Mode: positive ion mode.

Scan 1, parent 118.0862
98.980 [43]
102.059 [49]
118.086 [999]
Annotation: Ion formula probably C5H12NO2+. A better scan would help confirm this. Observed at 31 s.

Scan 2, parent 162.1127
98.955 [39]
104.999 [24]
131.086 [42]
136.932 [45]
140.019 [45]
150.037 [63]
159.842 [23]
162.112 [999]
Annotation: Ion formula probably C7H16NO3+. Observed at 28 s.

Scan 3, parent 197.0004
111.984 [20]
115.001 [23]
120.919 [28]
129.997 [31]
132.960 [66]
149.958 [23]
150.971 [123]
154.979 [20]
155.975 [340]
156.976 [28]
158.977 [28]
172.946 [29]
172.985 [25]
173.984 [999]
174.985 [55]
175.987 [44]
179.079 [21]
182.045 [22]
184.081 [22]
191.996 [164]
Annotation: Reads as inorganic or metal-containing ion. Confidence 0.80. Observed at 46 s.

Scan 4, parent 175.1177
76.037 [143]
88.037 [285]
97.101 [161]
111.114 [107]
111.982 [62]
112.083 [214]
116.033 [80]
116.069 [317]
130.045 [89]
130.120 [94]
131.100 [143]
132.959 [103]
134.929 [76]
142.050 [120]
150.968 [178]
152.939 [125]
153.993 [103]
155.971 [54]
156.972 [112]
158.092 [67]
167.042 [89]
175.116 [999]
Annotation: Losses from the precursor: NH3 to 158.092. No formula scored well. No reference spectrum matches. Observed at 28 s.

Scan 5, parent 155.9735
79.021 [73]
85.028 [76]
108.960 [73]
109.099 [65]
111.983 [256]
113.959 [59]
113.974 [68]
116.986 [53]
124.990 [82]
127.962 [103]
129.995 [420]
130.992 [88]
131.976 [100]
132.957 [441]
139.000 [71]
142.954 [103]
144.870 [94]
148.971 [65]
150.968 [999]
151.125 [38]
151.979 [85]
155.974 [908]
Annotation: Reads as inorganic or metal-containing ion. Confidence 0.80. Observed at 92 s.

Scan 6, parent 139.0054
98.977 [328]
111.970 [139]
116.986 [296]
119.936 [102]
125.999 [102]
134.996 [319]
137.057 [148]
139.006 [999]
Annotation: Reads as metal adduct ion. Confidence 0.59. Observed at 73 s.

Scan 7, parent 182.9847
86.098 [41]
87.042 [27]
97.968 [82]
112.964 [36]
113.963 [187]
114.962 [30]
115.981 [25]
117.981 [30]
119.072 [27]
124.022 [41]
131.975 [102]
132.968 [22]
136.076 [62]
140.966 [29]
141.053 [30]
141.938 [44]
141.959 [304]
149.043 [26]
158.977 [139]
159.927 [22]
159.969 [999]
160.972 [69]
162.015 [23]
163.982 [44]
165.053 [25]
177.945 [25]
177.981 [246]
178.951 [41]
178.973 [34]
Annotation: Reads as inorganic or metal-containing ion. Confidence 0.80. Observed at 76 s.

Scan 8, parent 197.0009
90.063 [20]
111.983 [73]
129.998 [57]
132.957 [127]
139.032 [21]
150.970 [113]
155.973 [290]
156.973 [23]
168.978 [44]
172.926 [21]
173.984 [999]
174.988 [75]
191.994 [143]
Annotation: Reads as inorganic or metal-containing ion. Confidence 0.80. Observed at 80 s.

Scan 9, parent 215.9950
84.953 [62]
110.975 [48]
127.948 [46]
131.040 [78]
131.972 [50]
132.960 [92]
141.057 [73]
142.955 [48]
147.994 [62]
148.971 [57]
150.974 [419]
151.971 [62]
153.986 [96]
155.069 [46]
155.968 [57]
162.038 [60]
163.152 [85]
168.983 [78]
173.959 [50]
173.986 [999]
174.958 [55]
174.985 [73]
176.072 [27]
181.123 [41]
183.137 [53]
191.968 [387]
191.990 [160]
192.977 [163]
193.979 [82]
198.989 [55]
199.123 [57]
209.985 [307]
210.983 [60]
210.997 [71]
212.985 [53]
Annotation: Reads as inorganic or metal-containing ion. A better scan would help confirm this. Confidence 0.78. Observed at 61 s.

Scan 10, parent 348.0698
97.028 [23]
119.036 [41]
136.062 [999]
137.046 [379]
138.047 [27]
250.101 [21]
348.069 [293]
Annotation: Likely adenosine 5'-monophosphate, Nc1ncnc2c1ncn2C1OC(COP(=O)(O)O)C(O)C1O (C10H14N5O7P, [M+H]+). Likely class: Purine nucleotides. Confidence 0.80. Observed at 20 s.
Candidates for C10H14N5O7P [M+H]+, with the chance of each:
  adenosine 5'-monophosphate, Nc1ncnc2c1ncn2C1OC(COP(=O)(O)O)C(O)C1O, p=0.80
  3'-AMP, Nc1ncnc2c1ncn2C1OC(CO)C(OP(=O)(O)O)C1O, p=0.03
  other, p=0.17
Assigned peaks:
  m/z 348.069 precursor
  m/z 137.046 C5H5N4O+
  m/z 136.062 C5H6N5+ protonated adenine

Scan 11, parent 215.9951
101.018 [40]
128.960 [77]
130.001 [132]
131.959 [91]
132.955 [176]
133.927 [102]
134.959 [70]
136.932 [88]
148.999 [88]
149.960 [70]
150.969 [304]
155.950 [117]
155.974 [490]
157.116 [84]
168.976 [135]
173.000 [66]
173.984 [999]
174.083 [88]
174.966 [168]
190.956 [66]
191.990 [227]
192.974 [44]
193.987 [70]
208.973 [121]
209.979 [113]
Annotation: Ion formula probably C7H6NO5S+. A better scan would help confirm this. Confidence 0.70. Observed at 94 s.
Assigned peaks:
  m/z 173.984 C5H4NO4S+ (C2H2O lost)
  m/z 150.969 C3H3O5S+ (C4H3N lost)

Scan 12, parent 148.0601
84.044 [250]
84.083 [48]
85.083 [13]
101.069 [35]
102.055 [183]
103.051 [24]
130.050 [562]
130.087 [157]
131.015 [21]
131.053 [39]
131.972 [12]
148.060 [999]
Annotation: Likely glutamic acid, NC(CCC(=O)O)C(=O)O (C5H9NO4, [M+H]+). Likely class: Carboxylic acids and derivatives. A better scan would help confirm this. Confidence 0.88. Observed at 21 s.
Candidates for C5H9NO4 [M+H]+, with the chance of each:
  glutamic acid, NC(CCC(=O)O)C(=O)O, p=0.88
  other, p=0.12
Assigned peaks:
  m/z 148.060 precursor
  m/z 130.050 C5H8NO3+ (H2O lost)
  m/z 102.055 C4H8NO2+ (CH2O2 lost)
  m/z 84.044 C4H6NO+ (CH2O2 + H2O lost)

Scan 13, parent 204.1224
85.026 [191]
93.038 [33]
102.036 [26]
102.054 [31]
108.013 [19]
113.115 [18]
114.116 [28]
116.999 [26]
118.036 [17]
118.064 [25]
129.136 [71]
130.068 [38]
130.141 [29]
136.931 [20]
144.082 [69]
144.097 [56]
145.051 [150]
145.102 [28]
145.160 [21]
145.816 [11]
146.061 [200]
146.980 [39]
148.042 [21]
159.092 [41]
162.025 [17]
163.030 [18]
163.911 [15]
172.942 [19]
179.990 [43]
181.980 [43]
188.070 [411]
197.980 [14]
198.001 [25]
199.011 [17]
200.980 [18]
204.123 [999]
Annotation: Ion formula probably C9H18NO4+. Observed at 21 s.

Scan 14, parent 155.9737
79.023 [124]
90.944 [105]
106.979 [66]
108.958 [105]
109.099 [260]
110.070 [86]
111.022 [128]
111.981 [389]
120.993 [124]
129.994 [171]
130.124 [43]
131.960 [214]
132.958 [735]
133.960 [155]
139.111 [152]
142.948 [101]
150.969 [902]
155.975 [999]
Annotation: Reads as inorganic or metal-containing ion. Confidence 0.80. Observed at 59 s.

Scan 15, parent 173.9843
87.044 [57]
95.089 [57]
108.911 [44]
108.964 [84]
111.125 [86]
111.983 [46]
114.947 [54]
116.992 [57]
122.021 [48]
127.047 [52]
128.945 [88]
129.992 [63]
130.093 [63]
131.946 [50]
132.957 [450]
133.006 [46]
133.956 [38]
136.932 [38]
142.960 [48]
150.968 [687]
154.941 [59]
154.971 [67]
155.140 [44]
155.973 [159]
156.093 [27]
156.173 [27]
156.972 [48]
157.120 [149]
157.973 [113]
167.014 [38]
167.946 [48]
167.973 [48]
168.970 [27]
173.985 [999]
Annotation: Ion formula probably C5H4NO4S+. A better scan would help confirm this. Some main peaks are unassigned, so the spectrum may be mixed. Observed at 50 s.

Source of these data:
Acquired on: maXis
Run type: pooled QC
Data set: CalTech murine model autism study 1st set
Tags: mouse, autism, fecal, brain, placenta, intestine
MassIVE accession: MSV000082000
